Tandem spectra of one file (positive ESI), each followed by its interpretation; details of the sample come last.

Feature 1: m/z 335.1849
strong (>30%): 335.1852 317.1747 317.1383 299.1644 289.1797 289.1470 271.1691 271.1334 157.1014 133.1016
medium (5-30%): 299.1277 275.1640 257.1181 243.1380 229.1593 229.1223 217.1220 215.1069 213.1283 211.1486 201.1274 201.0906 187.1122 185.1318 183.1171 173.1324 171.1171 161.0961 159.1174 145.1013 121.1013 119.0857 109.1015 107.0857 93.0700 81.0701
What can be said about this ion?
Small ions: 173.1324 C13H17+, 171.1171 C13H15+, 159.1174 C12H15+, 133.1016 C10H13+, 121.1013 C9H13+, 119.0857 C9H11+, 109.1015 C8H13+, 107.0857 C8H11+, 93.0700 C7H9+, 81.0701 C6H9+. No formula scored well. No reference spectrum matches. Elutes at 7.4 min.

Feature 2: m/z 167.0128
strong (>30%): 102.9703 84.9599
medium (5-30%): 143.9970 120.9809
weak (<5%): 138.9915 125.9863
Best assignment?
Likely inorganic or metal-containing ion. Elutes at 7.4 min.

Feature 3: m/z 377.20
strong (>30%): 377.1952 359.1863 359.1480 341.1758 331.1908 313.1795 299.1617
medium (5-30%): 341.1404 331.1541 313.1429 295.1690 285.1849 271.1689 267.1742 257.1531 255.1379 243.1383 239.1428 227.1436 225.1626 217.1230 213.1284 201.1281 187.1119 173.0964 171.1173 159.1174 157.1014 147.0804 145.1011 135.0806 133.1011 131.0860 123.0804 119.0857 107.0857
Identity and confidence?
Probably not a sample metabolite as such: calcium adduct ion, CaC17H36NO3Cl+. Elutes at 7.5 min.

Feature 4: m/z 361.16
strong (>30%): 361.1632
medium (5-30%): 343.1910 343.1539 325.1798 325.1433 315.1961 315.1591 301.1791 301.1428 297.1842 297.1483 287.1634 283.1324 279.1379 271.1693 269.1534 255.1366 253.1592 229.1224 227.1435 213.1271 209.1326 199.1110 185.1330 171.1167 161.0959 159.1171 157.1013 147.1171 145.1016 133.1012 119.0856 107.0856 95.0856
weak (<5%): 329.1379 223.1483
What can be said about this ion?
Small ions: 171.1167 C13H15+, 159.1171 C12H15+, 147.1171 C11H15+, 133.1012 C10H13+, 119.0856 C9H11+, 107.0856 C8H11+, 95.0856 C7H11+. No formula scored well. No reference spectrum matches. Elutes at 7.5 min.

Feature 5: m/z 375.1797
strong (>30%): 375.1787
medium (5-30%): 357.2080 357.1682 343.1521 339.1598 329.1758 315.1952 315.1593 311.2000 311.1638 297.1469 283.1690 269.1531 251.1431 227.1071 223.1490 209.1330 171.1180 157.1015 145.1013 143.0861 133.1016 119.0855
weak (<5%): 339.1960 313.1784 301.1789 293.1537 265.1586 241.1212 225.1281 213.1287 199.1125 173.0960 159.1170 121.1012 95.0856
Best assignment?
Small ions: 159.1170 C12H15+, 143.0861 C11H11+, 133.1016 C10H13+, 121.1012 C9H13+, 119.0855 C9H11+, 95.0856 C7H11+. No formula scored well. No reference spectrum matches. Elutes at 7.5 min.

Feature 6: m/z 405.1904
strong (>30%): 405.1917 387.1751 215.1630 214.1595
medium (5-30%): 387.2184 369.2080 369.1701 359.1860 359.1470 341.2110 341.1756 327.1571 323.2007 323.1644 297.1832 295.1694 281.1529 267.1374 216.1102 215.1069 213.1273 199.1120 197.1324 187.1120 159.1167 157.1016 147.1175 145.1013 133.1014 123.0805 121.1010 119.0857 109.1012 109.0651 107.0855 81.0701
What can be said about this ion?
Small ions: 159.1167 C12H15+, 147.1175 C11H15+, 133.1014 C10H13+, 123.0805 C8H11O+, 121.1010 C9H13+, 119.0857 C9H11+, 109.1012 C8H13+, 109.0651 C7H9O+, 107.0855 C8H11+, 81.0701 C6H9+. No formula scored well. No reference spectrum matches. Elutes at 7.5 min.

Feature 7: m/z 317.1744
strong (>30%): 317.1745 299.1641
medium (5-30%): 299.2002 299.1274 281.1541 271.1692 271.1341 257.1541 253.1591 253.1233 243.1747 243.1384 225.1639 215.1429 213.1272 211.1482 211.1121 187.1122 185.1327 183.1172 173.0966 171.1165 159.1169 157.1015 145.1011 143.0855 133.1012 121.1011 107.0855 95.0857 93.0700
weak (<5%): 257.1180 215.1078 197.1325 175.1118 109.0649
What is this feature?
Small ions: 171.1165 C13H15+, 159.1169 C12H15+, 143.0855 C11H11+, 133.1012 C10H13+, 121.1011 C9H13+, 109.0649 C7H9O+, 107.0855 C8H11+, 95.0857 C7H11+, 93.0700 C7H9+. No formula scored well. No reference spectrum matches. Elutes at 7.5 min.

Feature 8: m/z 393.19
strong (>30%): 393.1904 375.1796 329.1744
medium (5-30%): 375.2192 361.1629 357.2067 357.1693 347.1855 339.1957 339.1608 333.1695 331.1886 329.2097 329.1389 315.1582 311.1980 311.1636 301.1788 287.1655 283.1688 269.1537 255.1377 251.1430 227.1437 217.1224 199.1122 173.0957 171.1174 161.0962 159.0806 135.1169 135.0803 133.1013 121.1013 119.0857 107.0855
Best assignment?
Small ions: 171.1174 C13H15+, 135.1169 C10H15+, 135.0803 C9H11O+, 133.1013 C10H13+, 121.1013 C9H13+, 119.0857 C9H11+, 107.0855 C8H11+. No formula scored well. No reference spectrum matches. Elutes at 7.6 min.

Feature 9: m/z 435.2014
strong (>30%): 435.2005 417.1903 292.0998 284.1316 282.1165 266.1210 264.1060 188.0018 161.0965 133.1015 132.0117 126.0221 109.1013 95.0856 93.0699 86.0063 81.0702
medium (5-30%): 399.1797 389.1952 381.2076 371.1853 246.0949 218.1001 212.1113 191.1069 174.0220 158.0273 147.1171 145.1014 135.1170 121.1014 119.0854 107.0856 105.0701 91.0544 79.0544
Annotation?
Small ions: 147.1171 C11H15+, 135.1170 C10H15+, 133.1015 C10H13+, 121.1014 C9H13+, 119.0854 C9H11+, 109.1013 C8H13+, 107.0856 C8H11+, 105.0701 C8H9+, 95.0856 C7H11+, 93.0699 C7H9+, 91.0544 C7H7+, 81.0702 C6H9+, 79.0544 C6H7+. No formula scored well. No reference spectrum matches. Elutes at 7.6 min.

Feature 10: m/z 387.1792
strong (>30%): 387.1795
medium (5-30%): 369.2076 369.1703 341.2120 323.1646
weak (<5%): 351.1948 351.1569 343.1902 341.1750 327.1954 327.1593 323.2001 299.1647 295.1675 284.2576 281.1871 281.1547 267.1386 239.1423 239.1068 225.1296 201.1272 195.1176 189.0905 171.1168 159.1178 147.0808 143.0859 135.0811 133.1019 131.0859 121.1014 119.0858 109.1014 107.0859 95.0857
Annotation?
Small ions: 171.1168 C13H15+, 143.0859 C11H11+, 135.0811 C9H11O+, 133.1019 C10H13+, 131.0859 C10H11+, 121.1014 C9H13+, 119.0858 C9H11+, 109.1014 C8H13+, 107.0859 C8H11+, 95.0857 C7H11+. No formula scored well. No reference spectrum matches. Elutes at 7.6 min.

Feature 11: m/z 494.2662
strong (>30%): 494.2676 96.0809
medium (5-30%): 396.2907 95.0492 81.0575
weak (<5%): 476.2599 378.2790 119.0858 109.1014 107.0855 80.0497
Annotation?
Small ions: 96.0809 C6H10N+, 95.0492 C6H7O+. No formula scored well. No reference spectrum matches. Elutes at 7.7 min.

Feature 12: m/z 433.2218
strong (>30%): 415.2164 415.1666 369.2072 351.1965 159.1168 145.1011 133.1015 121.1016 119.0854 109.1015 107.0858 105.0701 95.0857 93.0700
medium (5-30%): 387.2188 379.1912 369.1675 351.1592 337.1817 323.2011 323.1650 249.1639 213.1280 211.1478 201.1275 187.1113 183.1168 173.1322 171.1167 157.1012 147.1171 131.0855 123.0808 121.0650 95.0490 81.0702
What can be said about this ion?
Small ions: 173.1322 C13H17+, 171.1167 C13H15+, 159.1168 C12H15+, 147.1171 C11H15+, 133.1015 C10H13+, 131.0855 C10H11+, 123.0808 C8H11O+, 121.1016 C9H13+, 121.0650 C8H9O+, 119.0854 C9H11+, 109.1015 C8H13+, 107.0858 C8H11+, 105.0701 C8H9+, 95.0857 C7H11+, 95.0490 C6H7O+, 93.0700 C7H9+, 81.0702 C6H9+. No formula scored well. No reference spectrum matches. Elutes at 7.7 min.

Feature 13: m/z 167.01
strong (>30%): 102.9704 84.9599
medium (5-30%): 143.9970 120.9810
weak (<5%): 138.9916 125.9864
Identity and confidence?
Probably not a sample metabolite as such: calcium adduct ion, CaC3H8N2O2Na+. Elutes at 7.7 min.

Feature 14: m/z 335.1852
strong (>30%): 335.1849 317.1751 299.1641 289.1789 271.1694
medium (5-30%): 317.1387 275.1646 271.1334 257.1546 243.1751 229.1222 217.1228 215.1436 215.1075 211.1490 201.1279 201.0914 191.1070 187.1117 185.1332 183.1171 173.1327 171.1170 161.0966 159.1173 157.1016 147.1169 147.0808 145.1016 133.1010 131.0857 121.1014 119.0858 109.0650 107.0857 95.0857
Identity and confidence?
Small ions: 173.1327 C13H17+, 171.1170 C13H15+, 159.1173 C12H15+, 147.1169 C11H15+, 133.1010 C10H13+, 131.0857 C10H11+, 121.1014 C9H13+, 119.0858 C9H11+, 109.0650 C7H9O+, 107.0857 C8H11+, 95.0857 C7H11+. No formula scored well. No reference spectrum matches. Elutes at 7.8 min.

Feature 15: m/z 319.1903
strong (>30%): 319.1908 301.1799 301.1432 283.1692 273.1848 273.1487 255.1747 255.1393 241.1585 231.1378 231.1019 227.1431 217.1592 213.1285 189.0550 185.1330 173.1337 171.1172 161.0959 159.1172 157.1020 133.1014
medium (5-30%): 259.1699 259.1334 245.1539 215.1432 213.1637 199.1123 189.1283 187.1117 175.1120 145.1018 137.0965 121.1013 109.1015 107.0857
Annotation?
Small ions: 171.1172 C13H15+, 159.1172 C12H15+, 137.0965 C9H13O+, 133.1014 C10H13+, 121.1013 C9H13+, 109.1015 C8H13+, 107.0857 C8H11+. No formula scored well. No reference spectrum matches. Elutes at 7.8 min.

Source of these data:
Source given for the study: environmental samples
Mass spectrometer: Q Exactive
Preparation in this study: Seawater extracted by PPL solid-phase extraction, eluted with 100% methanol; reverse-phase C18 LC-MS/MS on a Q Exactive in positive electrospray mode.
Sample metadata: latitude and longitude as deposited: 34.85 N, 121.51 W; extract: PPL solid-phase extraction, methanol elution; material: seawater dissolved organic matter; method: C18 reverse phase, positive ESI, Q Exactive
Dataset: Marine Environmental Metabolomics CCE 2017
